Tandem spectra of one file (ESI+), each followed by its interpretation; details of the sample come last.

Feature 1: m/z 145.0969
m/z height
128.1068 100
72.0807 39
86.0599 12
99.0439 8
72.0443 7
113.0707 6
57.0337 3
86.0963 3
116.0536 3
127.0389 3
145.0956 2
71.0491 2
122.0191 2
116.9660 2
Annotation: Ion C6H13N2O2+, likely [M+H]+ of C6H12N2O2; structure open. Some main peaks are unassigned, so the spectrum may be mixed. Retention time: 2.8 min.

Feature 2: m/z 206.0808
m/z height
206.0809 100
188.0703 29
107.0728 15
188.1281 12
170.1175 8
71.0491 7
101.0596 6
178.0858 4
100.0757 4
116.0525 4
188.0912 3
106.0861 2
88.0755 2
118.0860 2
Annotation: Ion C11H12NO3+, likely [M+H]+ of C11H11NO3; structure open. (p = 0.80). Retention time: 2.7 min.
Assigned peaks: 71.0491 C4H7O+; 101.0596 C5H9O2+; 107.0728 C7H9N+•; 178.0858 C10H12NO2+ loss of CO; 188.0703 C11H10NO2+ loss of H2O; 206.0809 C11H12NO3+ precursor

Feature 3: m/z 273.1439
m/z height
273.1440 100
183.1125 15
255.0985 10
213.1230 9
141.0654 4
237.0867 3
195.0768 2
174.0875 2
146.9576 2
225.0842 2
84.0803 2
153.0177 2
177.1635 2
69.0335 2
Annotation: Best ion formula, uncertain: C12H21N2O5+. This ion alone may not settle the call. (p = 0.88). Retention time: 1.8 min.
Assigned peaks: 69.0335 C4H5O+; 84.0803 C5H10N+; 141.0654 C6H9N2O2+; 183.1125 C9H15N2O2+ loss of C3H6O3; 195.0768 C9H11N2O3+ loss of C3H10O2; 213.1230 C10H17N2O3+ loss of C2H4O2; 273.1440 C12H21N2O5+ precursor

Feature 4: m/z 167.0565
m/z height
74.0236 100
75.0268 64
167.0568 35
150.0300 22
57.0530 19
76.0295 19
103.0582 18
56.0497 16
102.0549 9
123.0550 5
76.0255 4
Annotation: Likely Methionine sulfoxide, C[S+]([O-])CCC(N)C(=O)O (C5H11NO3S, [M+H]+). Likely class: Carboxylic acids and derivatives. The selected precursor is its M+1 isotope peak. (p = 0.78). Retention time: 1.7 min.

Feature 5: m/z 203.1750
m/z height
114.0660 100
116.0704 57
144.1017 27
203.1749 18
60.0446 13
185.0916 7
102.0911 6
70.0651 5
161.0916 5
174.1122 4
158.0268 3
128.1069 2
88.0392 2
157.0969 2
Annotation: Ion formula C10H23N2O2+; adduct and structure open. Retention time: 2.6 min.

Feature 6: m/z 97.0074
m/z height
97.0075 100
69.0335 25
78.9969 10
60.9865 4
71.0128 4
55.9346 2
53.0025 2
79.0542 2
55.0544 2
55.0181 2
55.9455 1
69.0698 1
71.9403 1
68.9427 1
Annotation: Precursor loses H2O to 78.9969, 2 H2O to 60.9865. Retention time: 2.1 min.

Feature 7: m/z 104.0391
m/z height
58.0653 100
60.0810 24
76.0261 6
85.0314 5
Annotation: By mass alone: 58.0653 C3H8N+. Retention time: 1.8 min.

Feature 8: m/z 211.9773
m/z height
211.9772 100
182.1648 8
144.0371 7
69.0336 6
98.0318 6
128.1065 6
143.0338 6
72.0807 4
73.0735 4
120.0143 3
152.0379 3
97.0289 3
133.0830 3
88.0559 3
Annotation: Best ion formula, uncertain: C6H7KNO3S+. This ion alone may not settle the call. Retention time: 1.7 min.

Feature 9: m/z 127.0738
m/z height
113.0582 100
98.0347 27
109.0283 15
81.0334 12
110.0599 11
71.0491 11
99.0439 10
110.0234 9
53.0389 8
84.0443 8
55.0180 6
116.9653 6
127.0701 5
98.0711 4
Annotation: By mass alone: 99.0439 C5H7O2+, 98.0347 C3H4N3O+, 84.0443 C4H6NO+, 81.0334 C5H5O+, 71.0491 C4H7O+, 55.0180 C3H3O+, 53.0389 C4H5+. Retention time: 2.6 min.

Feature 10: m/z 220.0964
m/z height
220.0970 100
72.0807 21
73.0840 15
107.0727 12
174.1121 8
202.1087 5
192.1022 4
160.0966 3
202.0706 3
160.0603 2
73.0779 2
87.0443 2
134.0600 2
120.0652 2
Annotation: Best ion formula, uncertain: C12H14NO3+. (p = 0.83). Retention time: 2.6 min.
Assigned peaks: 72.0807 C4H10N+; 87.0443 C4H7O2+; 107.0727 C7H9N+•; 120.0652 C4H10NO3+; 134.0600 C8H8NO+ loss of C4H6O2; 192.1022 C11H14NO2+ loss of CO; 220.0970 C12H14NO3+ precursor

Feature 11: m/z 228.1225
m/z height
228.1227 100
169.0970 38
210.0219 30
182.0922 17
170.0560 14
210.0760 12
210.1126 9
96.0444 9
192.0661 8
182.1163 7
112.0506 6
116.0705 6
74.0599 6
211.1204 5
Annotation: Best ion formula, uncertain: C11H18NO4+. Retention time: 2.7 min.

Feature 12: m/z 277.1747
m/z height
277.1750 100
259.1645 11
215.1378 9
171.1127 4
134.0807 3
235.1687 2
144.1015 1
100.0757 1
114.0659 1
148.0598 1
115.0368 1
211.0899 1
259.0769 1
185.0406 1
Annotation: Ion C12H25N2O5+, likely [M+H]+ of C12H24N2O5; structure open. A better scan would help confirm this. (p = 0.71). Retention time: 2.6 min.
Assigned peaks: 100.0757 C5H10NO+; 134.0807 C5H12NO3+; 144.1015 C7H14NO2+; 148.0598 C5H10NO4+; 171.1127 C8H15N2O2+; 215.1378 C10H19N2O3+ loss of C2H6O2; 259.1645 C12H23N2O4+ loss of H2O; 277.1750 C12H25N2O5+ precursor

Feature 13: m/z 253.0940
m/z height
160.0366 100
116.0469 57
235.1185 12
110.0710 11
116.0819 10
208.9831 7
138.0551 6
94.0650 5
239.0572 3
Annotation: By mass alone: 138.0551 C7H8NO2+, 116.0819 C4H10N3O+, 110.0710 C5H8N3+. Retention time: 2.1 min.

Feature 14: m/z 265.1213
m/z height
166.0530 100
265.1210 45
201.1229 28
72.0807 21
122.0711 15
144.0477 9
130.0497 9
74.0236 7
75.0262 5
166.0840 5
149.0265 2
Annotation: Tentatively CC(C)C(N)C(=O)NC(CC[S+](C)[O-])C(=O)O or a related isomer (C10H20N2O4S, [M+H]+). Likely class: Carboxylic acids and derivatives. (p = 0.52). Retention time: 2.7 min.
Structure candidates for C10H20N2O4S [M+H]+, most likely first: CC(C)C(N)C(=O)NC(CC[S+](C)[O-])C(=O)O, p=0.52; other, p=0.48
Assigned peaks: 72.0807 C4H10N+; 74.0236 C2H4NO2+; 75.0262 C3H7S+; 130.0497 C5H8NO3+; 144.0477 C6H10NOS+; 166.0530 C5H12NO3S+ loss of C5H9NO; 201.1229 C9H17N2O3+ loss of CH4OS; 265.1210 C10H21N2O4S+ precursor

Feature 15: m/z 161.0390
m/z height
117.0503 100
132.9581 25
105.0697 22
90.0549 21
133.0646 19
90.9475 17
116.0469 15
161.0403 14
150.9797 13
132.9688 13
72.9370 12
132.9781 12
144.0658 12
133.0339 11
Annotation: Precursor loses CO2 to 117.0503. Retention time: 2.1 min.

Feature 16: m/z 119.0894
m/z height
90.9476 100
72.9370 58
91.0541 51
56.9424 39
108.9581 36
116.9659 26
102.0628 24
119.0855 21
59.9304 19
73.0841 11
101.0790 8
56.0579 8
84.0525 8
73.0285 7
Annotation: Best ion formula, uncertain: C5H12NO2+. The selected precursor is its M+1 isotope peak. Retention time: 2.3 min.

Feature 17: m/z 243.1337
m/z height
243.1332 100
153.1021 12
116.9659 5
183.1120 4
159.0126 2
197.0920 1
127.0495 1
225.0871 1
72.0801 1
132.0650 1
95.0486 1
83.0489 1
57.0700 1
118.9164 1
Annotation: Precursor loses C2H6O to 197.0920, C2H4O2 to 183.1120. By mass alone: 153.1021 C8H13N2O+, 132.0650 C5H10NO3+, 127.0495 C5H7N2O2+, 95.0486 C6H7O+, 83.0489 C5H7O+, 72.0801 C4H10N+, 57.0700 C4H9+. Retention time: 2.0 min.

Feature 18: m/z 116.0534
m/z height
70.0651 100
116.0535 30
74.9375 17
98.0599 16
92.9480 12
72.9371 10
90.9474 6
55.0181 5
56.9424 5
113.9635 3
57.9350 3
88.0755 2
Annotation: Best ion formula, uncertain: C4H7N2O2+. The selected precursor is its M+1 isotope peak. Retention time: 2.8 min.

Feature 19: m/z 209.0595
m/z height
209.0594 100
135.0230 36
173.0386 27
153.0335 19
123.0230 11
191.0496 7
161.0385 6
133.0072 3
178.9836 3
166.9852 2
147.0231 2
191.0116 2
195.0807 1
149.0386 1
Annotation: Precursor loses H2O to 191.0496, 2 H2O to 173.0386. Candidate ion formulas, none certain: C14H9O2+ (59% of fragment height). Retention time: 1.8 min.

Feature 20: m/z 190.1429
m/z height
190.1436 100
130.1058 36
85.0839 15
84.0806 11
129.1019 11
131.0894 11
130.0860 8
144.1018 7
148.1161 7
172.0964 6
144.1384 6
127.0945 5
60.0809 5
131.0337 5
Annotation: Ion formula C9H20NO3+; adduct and structure open. Retention time: 2.2 min.

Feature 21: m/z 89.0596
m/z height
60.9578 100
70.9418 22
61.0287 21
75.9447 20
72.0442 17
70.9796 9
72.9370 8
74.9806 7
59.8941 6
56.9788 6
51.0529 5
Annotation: Ion formula C4H9O2+; adduct and structure open. A better scan would help confirm this. Retention time: 2.2 min.

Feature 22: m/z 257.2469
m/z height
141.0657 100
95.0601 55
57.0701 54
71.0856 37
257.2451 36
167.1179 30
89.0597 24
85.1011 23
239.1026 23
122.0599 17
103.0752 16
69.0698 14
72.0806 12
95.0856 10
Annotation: Ion C16H33O2+, likely [M+H]+ of C16H32O2; structure open. Retention time: 2.6 min.

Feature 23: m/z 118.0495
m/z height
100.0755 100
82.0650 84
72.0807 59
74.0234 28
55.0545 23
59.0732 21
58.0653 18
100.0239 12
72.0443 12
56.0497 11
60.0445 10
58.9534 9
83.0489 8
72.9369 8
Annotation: Ion C4H8NO3+, likely [M+H]+ of C4H7NO3; structure open. Retention time: 1.5 min.

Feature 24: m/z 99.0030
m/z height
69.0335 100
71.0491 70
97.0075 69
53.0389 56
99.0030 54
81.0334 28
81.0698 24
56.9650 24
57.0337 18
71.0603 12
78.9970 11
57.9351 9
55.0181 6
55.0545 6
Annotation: Precursor loses HF to 78.9970. Retention time: 2.1 min.

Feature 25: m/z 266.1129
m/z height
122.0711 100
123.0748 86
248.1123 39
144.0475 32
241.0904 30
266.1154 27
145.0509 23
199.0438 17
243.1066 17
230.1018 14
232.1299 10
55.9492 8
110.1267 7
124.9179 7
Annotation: Best ion formula, uncertain: C12H16N3O4+. This spectrum alone may not be enough to confirm it. Some main peaks are unassigned, so the spectrum may be mixed. Retention time: 2.2 min.

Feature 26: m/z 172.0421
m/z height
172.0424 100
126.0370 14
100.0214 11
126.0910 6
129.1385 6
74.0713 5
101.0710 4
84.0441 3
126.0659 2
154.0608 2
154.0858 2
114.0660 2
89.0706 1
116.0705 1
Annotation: Ion C7H10NO2S+, likely [M+H]+ of C7H9NO2S; structure open. Retention time: 2.6 min.

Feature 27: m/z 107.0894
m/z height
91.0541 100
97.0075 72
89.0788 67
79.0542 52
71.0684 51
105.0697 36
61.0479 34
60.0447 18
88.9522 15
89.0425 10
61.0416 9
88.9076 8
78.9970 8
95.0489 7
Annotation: Ion formula C4H12NO2+; adduct and structure open. The selected precursor is its M+1 isotope peak. Retention time: 1.5 min.

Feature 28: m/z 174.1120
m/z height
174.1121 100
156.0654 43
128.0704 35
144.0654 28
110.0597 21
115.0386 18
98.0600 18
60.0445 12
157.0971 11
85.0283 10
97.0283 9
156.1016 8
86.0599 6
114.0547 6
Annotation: Best ion formula, uncertain: C8H16NO3+. (p = 0.54). Retention time: 1.8 min.
Assigned peaks: 60.0445 C2H6NO+; 85.0283 C4H5O2+ loss of C4H11NO; 86.0599 C4H8NO+ loss of C4H8O2; 97.0283 C5H5O2+ loss of C3H11NO; 98.0600 C5H8NO+ loss of C3H8O2; 110.0597 C6H8NO+ loss of C2H8O2; 114.0547 C5H8NO2+ loss of C3H8O; 115.0386 C5H7O3+ loss of C3H9N; 128.0704 C6H10NO2+ loss of C2H6O; 144.0654 C6H10NO3+ loss of C2H6; 156.1016 C8H14NO2+ loss of H2O; 174.1121 C8H16NO3+ precursor

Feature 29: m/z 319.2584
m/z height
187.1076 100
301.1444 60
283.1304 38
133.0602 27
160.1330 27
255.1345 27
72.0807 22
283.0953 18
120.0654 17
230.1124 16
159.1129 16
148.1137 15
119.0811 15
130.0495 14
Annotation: By mass alone: 160.1330 C8H18NO2+, 159.1129 C7H15N2O2+, 120.0654 C4H10NO3+, 119.0811 C4H11N2O2+, 72.0807 C4H10N+. Retention time: 2.7 min.

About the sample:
Source: Homo sapiens
Material: stool
Extract: lyophilized
Method: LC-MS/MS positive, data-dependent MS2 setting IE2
Treatment: omnivore diet
Data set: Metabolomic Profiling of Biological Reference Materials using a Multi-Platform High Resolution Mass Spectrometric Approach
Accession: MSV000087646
